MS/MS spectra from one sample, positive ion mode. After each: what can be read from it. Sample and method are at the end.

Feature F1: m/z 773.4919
723.4146 ... 8
400.2441 ... 12
399.2432 ... 38
398.2380 ... 100
377.2618 ... 7
368.1426 ... 6
330.1754 ... 7
230.1190 ... 12 "C14H16NO2+"
224.1907 ... 6
221.0845 ... 6 "C4H14N4NaO5+"
211.1488 ... 9 "C16H19+"
207.1250 ... 8 "C10H15N4O+"
195.1089 ... 6 "C5H15N4O4+"
184.0738 ... 6
176.0499 ... 6
159.1190 ... 6
159.0891 ... 8
136.0790 ... 11
123.0436 ... 7 "C7H7O2+"
109.0760 ... 6 "C6H9N2+"
99.0667 ... 6
84.0879 ... 9
Interpretation: Tentatively CC(C)(C)C(=O)Nc1cc(NC(=O)C(C)(C)C)cc(NC(=O)C(C)(C)C)c1 (C21H33N3O3, [2M+Na]+). Another ion of the same compound would help confirm this. Estimated probability 0.58. Retention time: 5.8 min.

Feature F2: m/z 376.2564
376.2569 ... 100 "C21H34N3O3+ (precursor)"
358.2560 ... 8
303.1850 ... 15 "C18H25NO3+•"
302.1859 ... 79 "C17H24N3O2+ (C4H10O lost)"
294.1994 ... 4
293.1881 ... 24
293.1443 ... 5
292.2019 ... 64 "C16H26N3O2+ (C5H8O lost)"
275.1723 ... 40
260.1535 ... 6
246.8195 ... 4
243.1742 ... 4 "C17H23O+ (C4H11N3O2 lost)"
228.1041 ... 4
220.1146 ... 7
219.1125 ... 8 "C12H15N2O2+ (C9H19NO lost)"
218.1299 ... 26 "C12H16N3O+ (C9H18O2 lost)"
210.1334 ... 11
209.1282 ... 78 "C11H17N2O2+ (C10H17NO lost)"
208.1464 ... 23
191.1289 ... 4
126.0565 ... 11
125.0732 ... 26
Interpretation: Tentatively CC(C)(C)C(=O)Nc1cc(NC(=O)C(C)(C)C)cc(NC(=O)C(C)(C)C)c1 (C21H33N3O3, [M+H]+). Estimated probability 0.69. Retention time: 5.8 min.
Ranked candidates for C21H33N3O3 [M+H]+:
CC(C)(C)C(=O)Nc1cc(NC(=O)C(C)(C)C)cc(NC(=O)C(C)(C)C)c1 (0.69)
none of these (0.31)

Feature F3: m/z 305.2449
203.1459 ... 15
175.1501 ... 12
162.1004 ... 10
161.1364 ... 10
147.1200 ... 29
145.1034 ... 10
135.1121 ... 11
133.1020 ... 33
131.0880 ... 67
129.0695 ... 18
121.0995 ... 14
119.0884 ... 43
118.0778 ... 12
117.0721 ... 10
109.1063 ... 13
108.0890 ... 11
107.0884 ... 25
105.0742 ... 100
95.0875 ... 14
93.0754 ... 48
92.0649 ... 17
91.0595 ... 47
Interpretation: Composition C20H33O2+; not identified further. Some main peaks are unassigned, so the spectrum may be mixed. Retention time: 8.3 min.

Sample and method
Species: Mus musculus
Mass spectrometer: maXis 4G
Treatment: taurocholic acid gavage
Material: esophagus
Extract: methanol-water (7:3)
Title: Bile acids gavage experiment
